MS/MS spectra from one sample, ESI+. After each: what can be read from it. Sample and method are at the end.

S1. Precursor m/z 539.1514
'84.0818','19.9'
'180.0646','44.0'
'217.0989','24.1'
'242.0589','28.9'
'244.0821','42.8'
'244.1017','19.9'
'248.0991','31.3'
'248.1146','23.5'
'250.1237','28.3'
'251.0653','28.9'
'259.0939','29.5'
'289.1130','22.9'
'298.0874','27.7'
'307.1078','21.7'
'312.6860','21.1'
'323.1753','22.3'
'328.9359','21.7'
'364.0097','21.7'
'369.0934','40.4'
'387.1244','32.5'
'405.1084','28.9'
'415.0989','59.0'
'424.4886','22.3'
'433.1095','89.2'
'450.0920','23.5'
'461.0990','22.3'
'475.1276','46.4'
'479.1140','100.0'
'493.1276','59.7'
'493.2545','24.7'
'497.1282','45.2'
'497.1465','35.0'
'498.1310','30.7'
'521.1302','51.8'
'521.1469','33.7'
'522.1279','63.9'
Precursor loses CH2O2 + H2O to 475.1276, C6H6 to 461.0990. Small ions: 84.0818 C5H10N+. Formula candidates: C23H27N2O13+, score 0.31; C27H27N2O8S+, score 0.10. RT 5.5 min.

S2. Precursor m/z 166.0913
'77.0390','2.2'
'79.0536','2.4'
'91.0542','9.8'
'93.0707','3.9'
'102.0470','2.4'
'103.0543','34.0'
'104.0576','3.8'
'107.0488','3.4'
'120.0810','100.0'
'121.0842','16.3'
Tentative composition C6H16NO2S+. This ion alone may not settle the call. Some main peaks are unassigned, so the spectrum may be mixed. RT 4.9 min.

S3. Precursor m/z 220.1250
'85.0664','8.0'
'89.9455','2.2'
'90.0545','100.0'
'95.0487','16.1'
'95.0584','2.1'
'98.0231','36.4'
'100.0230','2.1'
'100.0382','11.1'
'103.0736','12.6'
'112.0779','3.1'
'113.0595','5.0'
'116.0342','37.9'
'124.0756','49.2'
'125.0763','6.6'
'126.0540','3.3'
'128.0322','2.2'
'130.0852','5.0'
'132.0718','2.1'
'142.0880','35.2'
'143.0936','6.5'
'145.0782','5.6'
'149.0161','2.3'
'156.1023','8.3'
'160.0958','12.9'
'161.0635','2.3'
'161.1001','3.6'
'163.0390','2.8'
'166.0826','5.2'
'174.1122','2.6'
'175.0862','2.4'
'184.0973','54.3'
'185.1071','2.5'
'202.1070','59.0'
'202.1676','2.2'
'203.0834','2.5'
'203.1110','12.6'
Unknown. RT 5.6 min.

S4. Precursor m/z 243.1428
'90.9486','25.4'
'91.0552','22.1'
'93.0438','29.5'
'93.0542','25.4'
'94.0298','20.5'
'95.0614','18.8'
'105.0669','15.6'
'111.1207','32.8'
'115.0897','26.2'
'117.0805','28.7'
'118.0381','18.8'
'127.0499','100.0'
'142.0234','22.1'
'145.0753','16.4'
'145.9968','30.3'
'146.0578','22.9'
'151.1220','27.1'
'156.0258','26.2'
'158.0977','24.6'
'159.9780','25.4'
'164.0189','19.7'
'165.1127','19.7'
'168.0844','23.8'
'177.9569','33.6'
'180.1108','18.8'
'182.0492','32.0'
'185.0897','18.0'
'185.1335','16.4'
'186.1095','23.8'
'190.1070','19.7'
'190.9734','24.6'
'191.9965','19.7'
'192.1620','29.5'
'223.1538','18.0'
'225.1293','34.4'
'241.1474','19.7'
Precursor loses H2O to 225.1293. Small ions: 93.0542 C3H9O3+. RT 5.4 min.

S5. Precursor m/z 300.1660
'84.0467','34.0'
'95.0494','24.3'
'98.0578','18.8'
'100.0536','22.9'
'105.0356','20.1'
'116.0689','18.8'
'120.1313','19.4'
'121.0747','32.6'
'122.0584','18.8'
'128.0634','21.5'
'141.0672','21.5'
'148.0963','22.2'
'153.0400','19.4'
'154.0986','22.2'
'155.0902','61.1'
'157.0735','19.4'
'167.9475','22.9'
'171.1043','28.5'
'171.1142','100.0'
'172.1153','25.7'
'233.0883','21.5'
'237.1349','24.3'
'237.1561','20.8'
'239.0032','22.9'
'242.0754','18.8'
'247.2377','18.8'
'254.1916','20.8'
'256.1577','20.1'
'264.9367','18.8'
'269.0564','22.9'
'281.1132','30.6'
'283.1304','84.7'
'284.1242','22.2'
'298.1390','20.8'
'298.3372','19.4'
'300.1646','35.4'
Small ions: 148.0963 C6H14NO3+, 116.0689 C5H10NO2+. RT 5.1 min.

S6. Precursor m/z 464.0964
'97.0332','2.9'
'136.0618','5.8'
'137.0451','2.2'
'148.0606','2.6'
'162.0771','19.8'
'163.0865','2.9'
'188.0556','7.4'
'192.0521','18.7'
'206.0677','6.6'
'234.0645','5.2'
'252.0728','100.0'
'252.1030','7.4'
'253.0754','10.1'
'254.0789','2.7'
Formula candidates: C19H18N3O11+, score 0.36. RT 4.9 min.

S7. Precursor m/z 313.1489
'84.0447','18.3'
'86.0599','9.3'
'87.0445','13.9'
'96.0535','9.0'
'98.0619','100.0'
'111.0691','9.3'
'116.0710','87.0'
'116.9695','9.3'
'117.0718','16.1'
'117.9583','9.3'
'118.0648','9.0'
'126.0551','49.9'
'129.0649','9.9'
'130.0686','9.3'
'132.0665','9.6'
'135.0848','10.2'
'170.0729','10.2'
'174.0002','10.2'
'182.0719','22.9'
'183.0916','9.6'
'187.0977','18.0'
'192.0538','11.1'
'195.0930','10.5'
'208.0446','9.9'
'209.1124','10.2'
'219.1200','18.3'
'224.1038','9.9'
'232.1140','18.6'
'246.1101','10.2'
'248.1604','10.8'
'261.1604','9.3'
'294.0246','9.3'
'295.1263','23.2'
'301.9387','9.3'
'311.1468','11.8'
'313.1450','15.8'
Small ions: 116.0710 C5H10NO2+, 98.0619 C5H8NO+, 87.0445 C4H7O2+, 86.0599 C4H8NO+. RT 5.6 min.

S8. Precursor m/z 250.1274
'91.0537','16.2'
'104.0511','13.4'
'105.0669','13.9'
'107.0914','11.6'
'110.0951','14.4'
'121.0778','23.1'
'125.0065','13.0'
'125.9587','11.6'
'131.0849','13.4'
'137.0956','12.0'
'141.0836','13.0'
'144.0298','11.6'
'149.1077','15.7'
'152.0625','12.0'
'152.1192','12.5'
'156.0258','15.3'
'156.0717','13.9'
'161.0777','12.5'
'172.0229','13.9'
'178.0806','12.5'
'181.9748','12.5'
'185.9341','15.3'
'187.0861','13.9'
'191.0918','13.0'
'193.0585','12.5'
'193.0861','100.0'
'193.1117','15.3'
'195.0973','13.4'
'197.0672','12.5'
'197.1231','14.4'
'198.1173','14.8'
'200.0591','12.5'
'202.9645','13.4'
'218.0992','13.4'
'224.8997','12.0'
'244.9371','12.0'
Precursor loses CH4O to 218.0992. RT 5.1 min.

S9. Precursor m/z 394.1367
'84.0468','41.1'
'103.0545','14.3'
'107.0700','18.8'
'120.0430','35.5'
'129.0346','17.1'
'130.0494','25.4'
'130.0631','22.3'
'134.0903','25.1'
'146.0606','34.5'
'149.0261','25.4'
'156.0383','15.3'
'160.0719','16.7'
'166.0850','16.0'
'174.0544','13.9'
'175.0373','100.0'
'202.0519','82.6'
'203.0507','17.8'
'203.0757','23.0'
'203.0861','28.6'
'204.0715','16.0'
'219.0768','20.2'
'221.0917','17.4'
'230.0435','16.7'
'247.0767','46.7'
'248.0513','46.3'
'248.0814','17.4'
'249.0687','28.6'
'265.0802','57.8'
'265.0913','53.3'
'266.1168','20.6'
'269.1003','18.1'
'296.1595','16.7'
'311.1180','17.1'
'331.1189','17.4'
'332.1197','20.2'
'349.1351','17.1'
Precursor loses H3PO4 to 296.1595, C5H7NO3 to 265.0913. Small ions: 107.0700 C4H11O3+. Formula candidates: C19H19F3N3O3+, score 0.12. RT 4.8 min.

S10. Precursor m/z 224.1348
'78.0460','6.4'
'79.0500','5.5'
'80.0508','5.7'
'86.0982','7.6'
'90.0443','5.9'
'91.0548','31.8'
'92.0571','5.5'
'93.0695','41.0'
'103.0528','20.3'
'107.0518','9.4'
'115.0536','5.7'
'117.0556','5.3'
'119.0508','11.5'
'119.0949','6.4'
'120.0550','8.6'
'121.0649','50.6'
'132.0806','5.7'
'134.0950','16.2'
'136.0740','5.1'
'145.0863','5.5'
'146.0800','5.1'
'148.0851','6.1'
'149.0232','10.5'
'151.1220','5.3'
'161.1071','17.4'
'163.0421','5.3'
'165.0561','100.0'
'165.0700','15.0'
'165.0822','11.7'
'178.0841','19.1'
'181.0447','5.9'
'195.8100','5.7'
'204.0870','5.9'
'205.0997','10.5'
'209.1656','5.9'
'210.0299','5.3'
Small ions: 86.0982 C5H12N+. RT 5.5 min.

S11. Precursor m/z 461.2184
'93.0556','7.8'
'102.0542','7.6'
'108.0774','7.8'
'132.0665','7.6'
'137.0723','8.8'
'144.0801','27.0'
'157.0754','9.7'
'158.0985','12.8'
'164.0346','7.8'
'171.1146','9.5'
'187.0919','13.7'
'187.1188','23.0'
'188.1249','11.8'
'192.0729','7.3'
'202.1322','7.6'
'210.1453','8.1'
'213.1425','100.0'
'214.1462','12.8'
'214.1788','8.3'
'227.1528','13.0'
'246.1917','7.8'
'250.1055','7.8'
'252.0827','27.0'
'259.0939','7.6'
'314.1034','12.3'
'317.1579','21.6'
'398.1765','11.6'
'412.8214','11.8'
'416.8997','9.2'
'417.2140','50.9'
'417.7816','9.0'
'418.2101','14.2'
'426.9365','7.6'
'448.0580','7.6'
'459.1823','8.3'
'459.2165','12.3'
Precursor loses HNCO to 418.2101. Small ions: 102.0542 C4H8NO2+. RT 5.2 min.

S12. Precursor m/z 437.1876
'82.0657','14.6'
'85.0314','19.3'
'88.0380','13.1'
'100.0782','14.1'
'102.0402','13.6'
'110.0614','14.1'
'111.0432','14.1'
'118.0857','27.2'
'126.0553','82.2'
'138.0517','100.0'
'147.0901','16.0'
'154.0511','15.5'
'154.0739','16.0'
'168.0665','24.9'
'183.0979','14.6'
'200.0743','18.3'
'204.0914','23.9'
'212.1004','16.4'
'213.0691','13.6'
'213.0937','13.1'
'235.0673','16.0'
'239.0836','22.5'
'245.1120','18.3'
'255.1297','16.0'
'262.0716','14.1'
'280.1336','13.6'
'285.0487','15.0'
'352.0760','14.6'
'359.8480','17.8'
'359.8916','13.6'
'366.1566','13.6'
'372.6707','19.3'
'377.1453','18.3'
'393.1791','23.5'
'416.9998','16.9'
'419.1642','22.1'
Small ions: 118.0857 C5H12NO2+, 88.0380 C3H6NO2+, 82.0657 C5H8N+. RT 5.3 min.

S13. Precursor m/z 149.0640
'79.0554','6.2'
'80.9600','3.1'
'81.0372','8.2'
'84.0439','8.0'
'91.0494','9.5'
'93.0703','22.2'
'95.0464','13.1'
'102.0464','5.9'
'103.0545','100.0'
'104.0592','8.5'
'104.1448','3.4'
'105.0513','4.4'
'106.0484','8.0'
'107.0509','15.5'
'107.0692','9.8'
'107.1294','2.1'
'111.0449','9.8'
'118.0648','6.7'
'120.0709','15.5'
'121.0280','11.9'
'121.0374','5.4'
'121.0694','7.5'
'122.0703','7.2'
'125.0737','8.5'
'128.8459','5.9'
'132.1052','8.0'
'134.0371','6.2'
Tentative composition C6H13O2S+. Some main peaks are unassigned, so the spectrum may be mixed. RT 4.9 min.

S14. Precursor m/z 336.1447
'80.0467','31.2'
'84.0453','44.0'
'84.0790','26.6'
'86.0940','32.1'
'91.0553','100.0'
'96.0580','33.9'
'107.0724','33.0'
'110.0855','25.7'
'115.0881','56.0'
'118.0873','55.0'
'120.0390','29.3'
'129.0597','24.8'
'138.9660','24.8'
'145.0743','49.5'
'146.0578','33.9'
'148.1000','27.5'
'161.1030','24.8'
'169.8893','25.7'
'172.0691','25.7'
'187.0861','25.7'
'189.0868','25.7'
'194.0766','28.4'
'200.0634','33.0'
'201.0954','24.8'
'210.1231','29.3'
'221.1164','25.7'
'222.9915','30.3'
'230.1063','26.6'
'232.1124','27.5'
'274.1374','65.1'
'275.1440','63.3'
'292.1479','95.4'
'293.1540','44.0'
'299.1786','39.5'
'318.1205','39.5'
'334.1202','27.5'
Small ions: 118.0873 C5H12NO2+, 115.0881 C5H11N2O+, 84.0790 C5H10N+, 84.0453 C4H6NO+. RT 5.7 min.

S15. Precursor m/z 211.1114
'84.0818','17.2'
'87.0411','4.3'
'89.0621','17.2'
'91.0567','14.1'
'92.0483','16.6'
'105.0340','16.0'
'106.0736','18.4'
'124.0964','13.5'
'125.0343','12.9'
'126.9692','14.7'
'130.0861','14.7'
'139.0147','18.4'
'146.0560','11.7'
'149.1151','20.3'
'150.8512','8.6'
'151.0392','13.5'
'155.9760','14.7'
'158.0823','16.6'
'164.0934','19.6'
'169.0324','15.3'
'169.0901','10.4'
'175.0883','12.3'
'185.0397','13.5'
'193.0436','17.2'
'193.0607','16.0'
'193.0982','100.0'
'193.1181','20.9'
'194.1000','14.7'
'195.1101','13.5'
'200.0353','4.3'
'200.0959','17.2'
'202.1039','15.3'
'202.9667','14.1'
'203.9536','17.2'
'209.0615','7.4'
Precursor loses H2O to 193.0982, 2 H2O to 175.0883. Formula candidates: C10H15N2O3+, score 0.12. RT 5.1 min.
